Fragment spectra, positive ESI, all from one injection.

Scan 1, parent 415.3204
95.0856/46 [C7H11+]
107.0867/39 [C8H11+]
109.1022/51 [C8H13+]
119.0855/41 [C9H11+]
121.1012/44 [C9H13+]
131.0858/43 [C10H11+]
133.1015/46 [C10H13+]
145.1003/47 [C11H13+]
147.1168/54 [C11H15+]
159.1169/97 [C12H15+]
161.1324/69 [C12H17+]
173.1320/37 [C13H17+]
213.1648/35 [C16H21+]
255.2128/36 [C19H27+]
397.3079/98 [C27H41O2+]
398.3120/35
412.2539/34
413.2631/100
Result: Ion formula C27H43O3+; adduct and structure open. Class: Steroids and steroid derivatives. (p = 1.00). RT 5.8 min.

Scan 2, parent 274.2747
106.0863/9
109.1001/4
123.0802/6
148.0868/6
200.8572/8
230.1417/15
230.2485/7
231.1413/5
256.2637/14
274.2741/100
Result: Ion formula C16H36NO2+; adduct and structure open. RT 12.2 min.

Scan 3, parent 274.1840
79.0543/16 [C6H7+]
81.0699/43 [C6H9+]
91.0536/12 [C7H7+]
93.0693/21 [C7H9+]
95.0857/100 [C7H11+]
105.0703/19 [C8H9+]
119.0861/30 [C9H11+]
123.0810/13 [C8H11O+]
133.1019/20 [C10H13+]
135.1169/26 [C10H15+]
137.0953/12 [C9H13O+]
137.1323/86 [C10H17+]
161.1322/48 [C12H17+]
179.1436/13 [C12H19O+]
202.0321/11
212.1058/14
272.1313/11
272.2572/21
Result: Tentative composition C14H28NO2S+. (p = 0.71). RT 4.9 min.

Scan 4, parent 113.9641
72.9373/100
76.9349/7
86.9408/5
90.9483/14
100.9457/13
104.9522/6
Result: Likely inorganic or metal-containing ion. (p = 0.80). RT 12.3 min.

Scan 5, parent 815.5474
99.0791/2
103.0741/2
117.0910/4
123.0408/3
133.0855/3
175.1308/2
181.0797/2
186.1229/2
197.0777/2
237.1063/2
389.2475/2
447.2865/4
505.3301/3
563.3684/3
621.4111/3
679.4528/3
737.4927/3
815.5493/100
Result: No annotation. RT 9.5 min.

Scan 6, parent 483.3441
123.0435/4
123.0810/4 [C8H11O+]
123.1191/3
137.0575/3 [C6H10NaO2+]
149.0986/3
151.0744/3 [C9H11O2+]
163.0726/3 [C8H12NaO2+]
179.1040/3 [C9H16NaO2+]
181.0841/3 [C8H14NaO3+]
209.0791/3 [C9H14NaO4+]
223.0913/3
313.2735/20 [C19H37O3+]
314.2750/3
333.2364/3
339.2898/13
340.2897/5
481.3191/5
483.3427/100 [precursor]
Result: Tentative composition C29H48NaO4+. (p = 0.58). RT 6.6 min.
Structure candidates for C29H48O4 [M+Na]+, most likely first: 47% Lexacalcitol, C=C1C(=CC=C2CCCC3(C)C2CCC3C(C)OCCCC(O)(CC)CC)CC(O)CC1O; 53% none of these

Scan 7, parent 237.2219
79.0526/8
81.0695/9 [C6H9+]
98.9765/5
105.0703/6 [C8H9+]
107.0863/6 [C8H11+]
109.0651/25 [C7H9O+]
119.0843/7
121.1016/6 [C9H13+]
123.0811/27 [C8H11O+]
133.1009/10
137.0961/12 [C9H13O+]
139.0064/10
179.1434/100 [C12H19O+]
Result: C16H29O+; most likely C16H28O as [M+H]+. No structure assigned. (p = 0.76). RT 6.5 min.
Structure candidates for C16H28O [M+H]+, most likely first: 8% 3-methoxy-3,7,11-trimethyldodeca-1,6,10-triene, C=CC(C)(CCC=C(C)CCC=C(C)C)OC; 5% Cedramber, COC1(C)CCC23CC1C(C)(C)C2CCC3C; 4% 3,7,11-trimethyltrideca-1,6,10-trien-3-ol, C=CC(C)(O)CCC=C(C)CCC=C(C)CC; 83% none of these

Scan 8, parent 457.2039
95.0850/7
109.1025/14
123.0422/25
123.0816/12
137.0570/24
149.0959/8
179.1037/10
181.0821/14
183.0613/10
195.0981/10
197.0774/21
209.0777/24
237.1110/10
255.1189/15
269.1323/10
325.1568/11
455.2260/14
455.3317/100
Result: Low-mass fragments fit 123.0816 C8H11O+, 95.0850 C7H11+. RT 8.4 min.

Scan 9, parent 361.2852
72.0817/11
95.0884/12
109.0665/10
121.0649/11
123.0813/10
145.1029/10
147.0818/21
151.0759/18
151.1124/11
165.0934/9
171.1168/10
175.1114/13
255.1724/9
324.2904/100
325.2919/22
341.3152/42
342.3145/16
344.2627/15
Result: Ion formula C22H37N2O2+; adduct and structure open. A better scan would help confirm this. Much of the strong signal is not assigned to this ion. RT 5.0 min.

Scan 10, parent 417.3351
121.0646/5 [C8H9O+]
123.0421/9
123.0791/5
137.0592/100 [C8H9O2+]
138.0639/11
165.0889/4
181.0852/6 [C10H13O3+]
209.0784/5
255.1203/4
Result: Ion formula C27H45O3+; adduct and structure open. A better scan would help confirm this. (p = 0.97). RT 7.5 min.
Structure candidates for C27H44O3 [M+H]+, most likely first: 10% Secalciferol, C=C1CCC(O)CC1=CC=C1CCCC2(C)C1CCC2C(C)CCC(O)C(C)(C)O; 90% none of these

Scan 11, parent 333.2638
81.0699/47 [C6H9+]
93.0702/56 [C7H9+]
95.0858/100 [C7H11+]
107.0860/41 [C8H11+]
109.1014/65 [C8H13+]
121.1010/72 [C9H13+]
123.1168/38 [C9H15+]
131.0857/30 [C10H11+]
133.1016/42 [C10H13+]
135.1178/48 [C10H15+]
137.1326/25 [C10H17+]
145.1017/26 [C11H13+]
147.1165/25 [C11H15+]
149.1339/31
159.1173/29 [C12H15+]
161.1320/42 [C12H17+]
261.2215/65 [C18H29O+]
279.2321/67 [C18H31O2+]
Result: Tentatively 9,10,11-trihydroxyoctadecanoic acid, CCCCCCCC(O)C(O)C(O)CCCCCCCC(=O)O or a related isomer (C18H36O5, [M+H]+). Class: Fatty Acyls. (p = 0.58). RT 4.8 min.

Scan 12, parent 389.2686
105.0702/34 [C8H9+]
107.0864/35 [C8H11+]
121.1013/31 [C9H13+]
123.0802/32 [C8H11O+]
133.1010/48 [C10H13+]
135.1176/41 [C10H15+]
145.1012/55 [C11H13+]
147.1171/55 [C11H15+]
149.0964/32 [C10H13O+]
157.1014/40 [C12H13+]
159.1163/88 [C12H15+]
161.1333/32 [C12H17+]
163.1119/39 [C11H15O+]
171.1163/35 [C13H15+]
173.1333/34 [C13H17+]
213.1628/29 [C16H21+]
337.2541/37
355.2639/100
Result: Ion formula C24H37O4+; adduct and structure open. Class: Steroids and steroid derivatives. (p = 1.00). RT 5.2 min.

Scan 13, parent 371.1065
133.1019/5 [C10H13+]
147.1174/5 [C11H15+]
159.1172/6 [C12H15+]
161.1331/5
199.1487/4
228.0480/100 [C13H10NOS+]
229.0510/14
256.0418/5 [C14H10NO2S+]
337.2530/5
355.2633/14
Result: Tentative composition C19H19N2O4S+. (p = 0.65). RT 4.9 min.

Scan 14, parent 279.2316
67.0549/34 [C5H7+]
79.0544/31 [C6H7+]
81.0703/100 [C6H9+]
91.0550/26 [C7H7+]
93.0698/41 [C7H9+]
95.0857/100 [C7H11+]
97.0656/21 [C6H9O+]
105.0710/30 [C8H9+]
107.0847/32 [C8H11+]
109.1020/44 [C8H13+]
119.0854/25 [C9H11+]
121.1021/17 [C9H13+]
131.0843/30
135.1163/19 [C10H15+]
145.1005/18 [C11H13+]
147.1166/54 [C11H15+]
165.1264/16 [C11H17O+]
279.2327/17 [precursor]
Result: Likely the lipid FA 18:3 (C18H30O2, [M+H]+). (p = 0.80). RT 7.0 min.

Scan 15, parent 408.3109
109.1019/16 [C8H13+]
119.0856/16 [C9H11+]
145.1015/39 [C11H13+]
147.1172/59 [C11H15+]
149.1323/17 [C11H17+]
159.1170/28 [C12H15+]
161.1328/16 [C12H17+]
213.1656/16
309.2578/61 [C23H33+]
310.2589/15
325.2519/100 [C23H33O+]
326.2563/21
335.2381/20
337.2515/18 [C24H33O+]
353.2477/23
355.2624/52 [C24H35O2+]
371.2553/54
372.2630/18
Result: Likely 12-Ketolithocholic acid, CC(CCC(=O)O)C1CCC2C3CCC4CC(O)CCC4(C)C3CC(=O)C12C or a close isomer (C24H38O4, [M+NH4]+). Class: Steroids and steroid derivatives. (p = 0.84). RT 5.8 min.
Structure candidates for C24H38O4 [M+NH4]+, most likely first: 39% 12-Ketolithocholic acid, CC(CCC(=O)O)C1CCC2C3CCC4CC(O)CCC4(C)C3CC(=O)C12C; 8% 7alpha-hydroxy-3-oxo-5beta-cholan-24-oate, CC(CCC(=O)O)C1CCC2C3C(O)CC4CC(=O)CCC4(C)C3CCC12C; 5% 7beta-Hydroxy-12-oxo-5beta-cholan-24-oic Acid, CC(CCC(=O)O)C1CCC2C3C(O)CC4CCCCC4(C)C3CC(=O)C12C; 3% CC(CCC(=O)O)C1CCC2C3CC(=O)C4CC(O)CCC4(C)C3CCC12C; 45% none of these

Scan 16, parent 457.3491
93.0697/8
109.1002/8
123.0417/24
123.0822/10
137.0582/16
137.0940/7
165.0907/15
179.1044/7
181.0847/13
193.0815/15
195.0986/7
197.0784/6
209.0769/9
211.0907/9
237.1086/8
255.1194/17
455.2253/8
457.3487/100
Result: Low-mass fragments fit 93.0697 C7H9+. RT 8.1 min.

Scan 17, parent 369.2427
95.0863/14 [C7H11+]
107.0850/21 [C8H11+]
109.1010/22 [C8H13+]
123.0431/16
123.0796/15 [C8H11O+]
133.1014/28 [C10H13+]
135.1175/26 [C10H15+]
143.0841/14
147.1176/17 [C11H15+]
149.1328/13 [C11H17+]
161.0956/13 [C11H13O+]
161.1311/15
171.1161/20 [C13H15+]
179.0689/14
195.1193/14
214.1355/15 [C15H18O+•]
268.1889/16
369.2431/100 [precursor]
Result: Tentative composition C24H33O3+. (p = 0.80). RT 6.4 min.

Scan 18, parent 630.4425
103.0750/15 [C5H11O2+]
117.0906/6 [C6H13O2+]
123.0405/5
131.0703/100 [C6H11O3+]
181.0821/6
189.1134/9 [C9H17O4+]
237.1098/6
247.1546/4 [C12H23O5+]
279.2314/8 [C18H31O2+]
295.1517/5
313.1672/5
329.1579/7 [C16H25O7+]
337.2376/6 [C20H33O4+]
563.3746/13
Result: Tentative composition C30H64NO12+. (p = 0.67). RT 5.7 min.

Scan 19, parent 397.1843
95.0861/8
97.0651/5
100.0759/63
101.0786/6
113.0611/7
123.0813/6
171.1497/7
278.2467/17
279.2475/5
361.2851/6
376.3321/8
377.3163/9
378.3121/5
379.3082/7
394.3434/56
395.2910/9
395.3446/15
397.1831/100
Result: Low-mass fragments fit 123.0813 C8H11O+, 95.0861 C7H11+. RT 5.3 min.

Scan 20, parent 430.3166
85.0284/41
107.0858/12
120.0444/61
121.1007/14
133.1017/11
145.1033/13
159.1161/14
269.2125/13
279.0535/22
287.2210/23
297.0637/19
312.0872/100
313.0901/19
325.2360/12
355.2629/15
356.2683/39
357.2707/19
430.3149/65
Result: Tentative composition C23H44NO6+. A better scan would help confirm this. RT 5.3 min.

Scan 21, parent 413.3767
121.1020/5 [C9H13+]
123.0411/10
123.0808/6 [C8H11O+]
149.0957/100 [C10H13O+]
150.0996/9
151.0750/18
175.1108/7 [C12H15O+]
189.1279/52 [C13H17O+]
190.1296/10
191.1068/5
197.0776/6
205.1203/7
209.0788/13
223.0931/4
Result: Tentative composition C29H49O+. (p = 0.66). RT 8.0 min.

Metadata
Sample origin: Mus musculus
MS platform: maXis
Study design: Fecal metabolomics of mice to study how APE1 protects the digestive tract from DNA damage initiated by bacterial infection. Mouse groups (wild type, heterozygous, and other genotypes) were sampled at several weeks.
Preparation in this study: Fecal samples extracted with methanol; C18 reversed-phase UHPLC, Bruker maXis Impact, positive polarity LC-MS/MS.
Material: feces
Extract: methanol
Method: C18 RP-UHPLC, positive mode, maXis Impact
Data set: SEED Mouse Fecal
